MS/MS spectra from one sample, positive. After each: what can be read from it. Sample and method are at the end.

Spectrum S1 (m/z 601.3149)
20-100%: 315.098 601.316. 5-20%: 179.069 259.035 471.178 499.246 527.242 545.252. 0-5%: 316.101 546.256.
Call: Likely formula C28H51O10P ([M+Na]+, ion C28H51NaO10P+). This scan alone may not settle the call. Observed at 494 s.
Peak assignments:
  179.069 C8H12NaO3+
  471.178 C20H33NaO9P+ (loss of C8H18O)
  527.242 C24H41NaO9P+ (loss of C4H10O)
  545.252 C24H43NaO10P+ (loss of C4H8)
  601.316 precursor

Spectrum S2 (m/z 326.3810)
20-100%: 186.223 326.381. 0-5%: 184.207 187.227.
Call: Tentatively Didecyl-dimethylammonium, CCCCCCCCCC[N+](C)(C)CCCCCCCCCC or a related isomer (C22H48N, [M]+). Class: Organonitrogen compounds. This scan alone may not settle the call. Observed at 473 s.
Peak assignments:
  184.207 C12H26N+ (loss of C10H22)
  186.223 C12H28N+ (loss of C10H20)
  326.381 precursor
Chance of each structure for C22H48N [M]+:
  0.66 Didecyl-dimethylammonium, CCCCCCCCCC[N+](C)(C)CCCCCCCCCC
  0.34 other

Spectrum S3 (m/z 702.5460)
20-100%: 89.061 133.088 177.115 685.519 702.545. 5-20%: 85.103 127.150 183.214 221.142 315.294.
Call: Tentatively CCCCCCCCCCCCCOCCOCCOCCOCCOCCOCCOCCOCCOCCOCCOCCO or a related isomer (C35H72O12, [M+NH4]+). Class: Organooxygen compounds. This scan alone may not settle the call. Observed at 440 s.
Peak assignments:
  85.103 C6H13+
  89.061 C4H9O2+
  127.150 C9H19+
  133.088 C6H13O3+
  177.115 C8H17O4+
  183.214 C13H27+
  685.519 C35H73O12+ (loss of NH3)
  702.545 precursor
Chance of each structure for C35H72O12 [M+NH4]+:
  0.33 CCCCCCCCCCCCCOCCOCCOCCOCCOCCOCCOCCOCCOCCOCCOCCO
  0.06 CC(C)CCCCCCCCCCOCCOCCOCCOCCOCCOCCOCCOCCOCCOCCOCCO
  0.61 other

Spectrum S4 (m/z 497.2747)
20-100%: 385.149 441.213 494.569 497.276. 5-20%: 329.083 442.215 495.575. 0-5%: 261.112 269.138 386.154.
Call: Ion formula probably C28H43NaO4P+. This ion alone may not settle the call. Observed at 491 s.

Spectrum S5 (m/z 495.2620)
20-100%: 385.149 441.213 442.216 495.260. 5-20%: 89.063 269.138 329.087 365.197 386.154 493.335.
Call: Ion formula probably C30H40O4P+. This scan alone may not settle the call. Some main peaks are unassigned, so the spectrum may be mixed. Observed at 486 s.

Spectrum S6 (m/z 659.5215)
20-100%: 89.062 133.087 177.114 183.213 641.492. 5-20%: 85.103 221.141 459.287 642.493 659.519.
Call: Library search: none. Ranked ion formulas (unconfirmed): C36H71N2O8+ (94% of fragment height). Small ions: 89.062 C4H9O2+, 85.103 C6H13+. Possible markers: 89.062 (polyethylene glycol unit). Observed at 455 s.

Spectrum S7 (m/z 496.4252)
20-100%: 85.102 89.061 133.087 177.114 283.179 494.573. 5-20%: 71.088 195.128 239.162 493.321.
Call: Likely formula C26H54O7 ([M+NH4]+, ion C26H58NO7+). This scan alone may not settle the call. Observed at 475 s.
Peak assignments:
  85.102 C6H13+
  283.179 C12H27O7+
Chance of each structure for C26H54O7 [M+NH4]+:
  0.28 3,6,9,12,15,18-Hexaoxadotriacontan-1-ol, CCCCCCCCCCCCCCOCCOCCOCCOCCOCCOCCO
  0.05 CCCCCCCCCCCCC(C)OCCOCCOCCOCCOCCOCCO (in silico)
  0.67 other

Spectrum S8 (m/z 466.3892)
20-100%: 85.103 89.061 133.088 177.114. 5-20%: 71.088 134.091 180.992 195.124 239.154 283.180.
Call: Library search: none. Formula: undetermined. Small ions: 89.061 C4H9O2+, 85.103 C6H13+, 71.088 C5H11+. Possible markers: 89.061 (polyethylene glycol unit). Observed at 454 s.

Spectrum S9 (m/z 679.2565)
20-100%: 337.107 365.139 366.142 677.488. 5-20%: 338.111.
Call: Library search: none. Ranked ion formulas (unconfirmed): C33H43O15+ (86% of fragment height). Observed at 480 s.

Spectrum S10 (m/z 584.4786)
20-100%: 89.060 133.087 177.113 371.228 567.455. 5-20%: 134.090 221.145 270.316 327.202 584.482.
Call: Tentatively CCCCCCCCCCCCCCOCCOCCOCCOCCOCCOCCOCCOCCO or a related isomer (C30H62O9, [M+NH4]+). This scan alone may not settle the call. Observed at 472 s.
Peak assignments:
  89.060 C4H9O2+
  133.087 C6H13O3+
  177.113 C8H17O4+
  270.316 C18H40N+
  327.202 C14H31O8+
  371.228 C16H35O9+
  567.455 C30H63O9+ (loss of NH3)
  584.482 precursor
Chance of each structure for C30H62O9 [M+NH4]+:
  0.51 CCCCCCCCCCCCCCOCCOCCOCCOCCOCCOCCOCCOCCO
  0.49 other

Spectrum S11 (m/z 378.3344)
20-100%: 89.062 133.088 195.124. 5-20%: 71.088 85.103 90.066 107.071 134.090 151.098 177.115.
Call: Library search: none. Formula: undetermined. Small ions: 89.062 C4H9O2+, 85.103 C6H13+, 71.088 C5H11+. Possible markers: 89.062 (polyethylene glycol unit). Observed at 454 s.

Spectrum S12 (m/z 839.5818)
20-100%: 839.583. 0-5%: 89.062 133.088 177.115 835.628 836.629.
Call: Ion formula probably C41H84NaO15+. This scan alone may not settle the call. Observed at 443 s.
Peak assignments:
  89.062 C4H9O2+
  133.088 C6H13O3+
  177.115 C8H17O4+
  839.583 precursor
Chance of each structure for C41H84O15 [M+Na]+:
  0.29 CCCCCCCCCCCCCOCCOCCOCCOCCOCCOCCOCCOCCOCCOCCOCCOCCOCCOCCO
  0.03 CC(C)CCCCCCCCCCOCCOCCOCCOCCOCCOCCOCCOCCOCCOCCOCCOCCOCCOCCO
  0.68 other

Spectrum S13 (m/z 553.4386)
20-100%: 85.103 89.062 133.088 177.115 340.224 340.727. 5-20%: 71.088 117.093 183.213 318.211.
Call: Ion formula probably C29H61O9+. This scan alone may not settle the call. Observed at 449 s.
Peak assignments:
  85.103 C6H13+
  89.062 C4H9O2+
  117.093 C6H13O2+
  133.088 C6H13O3+
  177.115 C8H17O4+
  183.213 C13H27+
Chance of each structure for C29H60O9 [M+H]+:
  0.15 CCCCCCCCCCCCCOCCOCCOCCOCCOCCOCCOCCOCCO
  0.85 other

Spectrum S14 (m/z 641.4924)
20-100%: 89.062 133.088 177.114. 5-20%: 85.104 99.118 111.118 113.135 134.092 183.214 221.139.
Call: Likely formula C33H68O11 ([M+H]+, ion C33H69O11+). This scan alone may not settle the call. Observed at 441 s.
Peak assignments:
  89.062 C4H9O2+
  99.118 C7H15+
  111.118 C8H15+
  113.135 C8H17+
  133.088 C6H13O3+
  177.114 C8H17O4+
  183.214 C13H27+
  221.139 C10H21O5+
Chance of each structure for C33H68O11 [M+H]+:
  0.24 C13-Alcohol-10-ethoxylate, CCCCCCCCCCCCCOCCOCCOCCOCCOCCOCCOCCOCCOCCOCCO
  0.76 other

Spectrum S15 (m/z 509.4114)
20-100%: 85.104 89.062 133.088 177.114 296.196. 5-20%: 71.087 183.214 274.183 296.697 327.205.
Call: Likely formula C27H56O8 ([M+H]+, ion C27H57O8+). Class: Organooxygen compounds. This scan alone may not settle the call. Observed at 452 s.
Peak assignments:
  71.087 C5H11+
  85.104 C6H13+
  183.214 C13H27+
  327.205 C14H31O8+ (loss of C13H26)
Chance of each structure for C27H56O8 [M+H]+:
  0.10 CCCCCCCCCCCCCOCCOCCOCCOCCOCCOCCOCCO
  0.08 CC(C)CCCCCCCCCCOCCOCCOCCOCCOCCOCCOCCO
  0.82 other

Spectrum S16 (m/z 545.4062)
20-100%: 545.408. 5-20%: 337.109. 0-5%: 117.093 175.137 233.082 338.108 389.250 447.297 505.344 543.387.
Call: Ion formula probably C28H58NaO8+. This ion alone may not settle the call. Observed at 476 s.

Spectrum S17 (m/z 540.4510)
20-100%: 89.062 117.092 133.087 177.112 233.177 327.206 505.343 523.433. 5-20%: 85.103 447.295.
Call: Tentatively CCCCCCCCCCCCCCOCCOCCOCCOCCOCCOCCOCCO or a related isomer (C28H58O8, [M+NH4]+). This scan alone may not settle the call. Observed at 475 s.
Peak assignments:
  85.103 C6H13+
  117.092 C6H13O2+
  233.177 C12H25O4+
  327.206 C14H31O8+
Chance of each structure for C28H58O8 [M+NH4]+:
  0.60 CCCCCCCCCCCCCCOCCOCCOCCOCCOCCOCCOCCO
  0.40 other

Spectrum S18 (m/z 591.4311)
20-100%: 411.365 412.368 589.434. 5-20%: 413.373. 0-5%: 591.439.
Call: Ion formula probably C35H59O7+. This scan alone may not settle the call. Observed at 479 s.
Peak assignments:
  411.365 C29H47O+ (loss of C6H12O6)
Chance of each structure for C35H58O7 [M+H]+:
  0.18 CCC(CCC(C)C1CCC2C3C(=O)C=C4CC(OC5OC(CO)C(O)C(O)C5O)CCC4(C)C3CCC12C)C(C)C
  0.82 other

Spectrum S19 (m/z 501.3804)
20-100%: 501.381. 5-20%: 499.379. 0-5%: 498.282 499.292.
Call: Ion formula probably C26H54NaO7+. This ion alone may not settle the call. Observed at 466 s.

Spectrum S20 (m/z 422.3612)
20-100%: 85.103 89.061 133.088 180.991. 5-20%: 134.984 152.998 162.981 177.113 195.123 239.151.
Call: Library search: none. Formula: undetermined. Small ions: 89.061 C4H9O2+, 85.103 C6H13+. Possible markers: 89.061 (polyethylene glycol unit). Observed at 459 s.

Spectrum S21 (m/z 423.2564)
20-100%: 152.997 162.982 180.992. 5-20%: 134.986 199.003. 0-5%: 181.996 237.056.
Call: Likely formula C20H39O7P ([M+H]+, ion C20H40O7P+). This scan alone may not settle the call. Observed at 449 s.
Peak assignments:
  134.986 C3H4O4P+
  152.997 C3H6O5P+
  162.982 C4H4O5P+
  180.992 C4H6O6P+
  237.056 C8H14O6P+ (loss of C12H26O)
Chance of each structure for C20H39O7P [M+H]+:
  0.45 dibutyl 2-dibutoxyphosphorylbutanedioate, CCCCOC(=O)CC(C(=O)OCCCC)P(=O)(OCCCC)OCCCC
  0.55 other

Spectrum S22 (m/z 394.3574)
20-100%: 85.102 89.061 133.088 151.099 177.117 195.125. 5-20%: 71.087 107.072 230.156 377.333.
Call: Tentatively 2-[2-[2-(2-tridecoxyethoxy)ethoxy]ethoxy]ethanol, CCCCCCCCCCCCCOCCOCCOCCOCCO or a related isomer (C21H44O5, [M+NH4]+). Class: Organooxygen compounds. This scan alone may not settle the call. Observed at 454 s.
Peak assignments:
  71.087 C5H11+
  85.102 C6H13+
  107.072 C4H11O3+
  151.099 C6H15O4+
  195.125 C8H19O5+ (loss of C13H29N)
Chance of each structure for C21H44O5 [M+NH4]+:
  0.54 2-[2-[2-(2-tridecoxyethoxy)ethoxy]ethoxy]ethanol, CCCCCCCCCCCCCOCCOCCOCCOCCO
  0.46 other

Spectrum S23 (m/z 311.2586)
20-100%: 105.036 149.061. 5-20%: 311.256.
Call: Ion formula probably C19H35O3+. This ion alone may not settle the call. Observed at 462 s.

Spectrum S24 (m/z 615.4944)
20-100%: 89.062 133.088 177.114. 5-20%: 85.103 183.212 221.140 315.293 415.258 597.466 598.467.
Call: Ion formula probably C37H68NaO5+. This spectrum alone may not be enough to confirm it. Observed at 457 s.
Peak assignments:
  85.103 C6H13+
  183.212 C13H27+
  315.293 C19H39O3+

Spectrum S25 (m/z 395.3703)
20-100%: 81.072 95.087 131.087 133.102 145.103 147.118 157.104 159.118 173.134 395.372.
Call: Likely formula C29H50O2 ([M+H-2H2O]+, ion C29H47+). Class: Steroids and steroid derivatives. Observed at 468 s.
Peak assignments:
  81.072 C6H9+
  95.087 C7H11+
  131.087 C10H11+
  133.102 C10H13+
  145.103 C11H13+
  147.118 C11H15+
  159.118 C12H15+
  173.134 C13H17+
  395.372 precursor

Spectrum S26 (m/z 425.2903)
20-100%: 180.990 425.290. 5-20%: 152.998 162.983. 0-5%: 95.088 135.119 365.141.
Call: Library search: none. Formula: undetermined. Small ions: 135.119 C10H15+, 95.088 C7H11+. Observed at 492 s.

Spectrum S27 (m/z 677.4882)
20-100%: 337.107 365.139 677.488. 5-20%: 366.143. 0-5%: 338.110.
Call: Ion formula probably C34H70NaO11+. This ion alone may not settle the call. Observed at 470 s.

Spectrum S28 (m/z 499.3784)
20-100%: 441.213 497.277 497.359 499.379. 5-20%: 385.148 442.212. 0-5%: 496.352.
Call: Ion formula probably C32H51O4+. This scan alone may not settle the call. Observed at 493 s.

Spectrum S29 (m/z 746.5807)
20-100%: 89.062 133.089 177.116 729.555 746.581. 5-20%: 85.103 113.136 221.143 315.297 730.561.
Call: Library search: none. Ranked ion formulas (unconfirmed): C41H80NO10+ (77% of fragment height). Losses from the precursor: NH3 to 729.555. Small ions: 89.062 C4H9O2+, 85.103 C6H13+. Possible markers: 89.062 (polyethylene glycol unit). Observed at 437 s.

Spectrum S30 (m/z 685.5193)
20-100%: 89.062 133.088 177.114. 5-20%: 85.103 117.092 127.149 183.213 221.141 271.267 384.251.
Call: Tentatively CCCCCCCCCCCCCOCCOCCOCCOCCOCCOCCOCCOCCOCCOCCOCCO or a related isomer (C35H72O12, [M+H]+). Class: Organooxygen compounds. Observed at 448 s.
Peak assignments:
  85.103 C6H13+
  89.062 C4H9O2+
  117.092 C6H13O2+
  127.149 C9H19+
  133.088 C6H13O3+
  177.114 C8H17O4+
  183.213 C13H27+
  221.141 C10H21O5+
  271.267 C17H35O2+
Chance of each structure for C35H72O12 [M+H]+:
  0.42 CCCCCCCCCCCCCOCCOCCOCCOCCOCCOCCOCCOCCOCCOCCOCCO
  0.05 CC(C)CCCCCCCCCCOCCOCCOCCOCCOCCOCCOCCOCCOCCOCCOCCO
  0.53 other

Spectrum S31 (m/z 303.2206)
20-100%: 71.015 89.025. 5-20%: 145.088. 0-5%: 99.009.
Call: Likely formula C16H30O5 ([M+H]+, ion C16H31O5+). This scan alone may not settle the call. Observed at 447 s.
Peak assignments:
  89.025 C3H5O3+
  99.009 C4H3O3+
  145.088 C7H13O3+ (loss of C9H18O2)
Chance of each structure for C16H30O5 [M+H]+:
  0.47 dibutyl 2-butoxybutanedioate, CCCCOC(=O)CC(OCCCC)C(=O)OCCCC
  0.08 bis(2-methylpropyl) 2-(2-methylpropoxy)butanedioate, CC(C)COC(=O)CC(OCC(C)C)C(=O)OCC(C)C
  0.45 other

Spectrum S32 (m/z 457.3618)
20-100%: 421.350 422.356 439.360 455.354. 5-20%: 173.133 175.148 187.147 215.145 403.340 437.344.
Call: Ion formula probably C30H47O3+. What was isolated is the M+2 isotope of that ion. Observed at 484 s.

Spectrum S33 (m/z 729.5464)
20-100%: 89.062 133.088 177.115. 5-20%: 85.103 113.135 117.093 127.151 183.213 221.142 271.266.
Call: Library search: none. Formula: undetermined. Small ions: 127.151 C9H19+, 117.093 C6H13O2+, 113.135 C8H17+, 89.062 C4H9O2+, 85.103 C6H13+. Possible markers: 89.062 (polyethylene glycol unit). Observed at 446 s.

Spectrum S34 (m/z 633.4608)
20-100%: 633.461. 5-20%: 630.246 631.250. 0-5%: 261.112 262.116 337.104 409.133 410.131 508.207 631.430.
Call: Ion formula probably C32H66NaO10+. This ion alone may not settle the call. Observed at 465 s.

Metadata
Organism: Homo sapiens
Instrument: maXis
Preparation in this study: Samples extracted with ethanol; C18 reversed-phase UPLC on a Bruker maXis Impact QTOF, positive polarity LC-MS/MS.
Method: C18 RP-UPLC maXis Impact positive mode
Clinical group: healthy late preterm infant
Material: oral cavity swab
Repository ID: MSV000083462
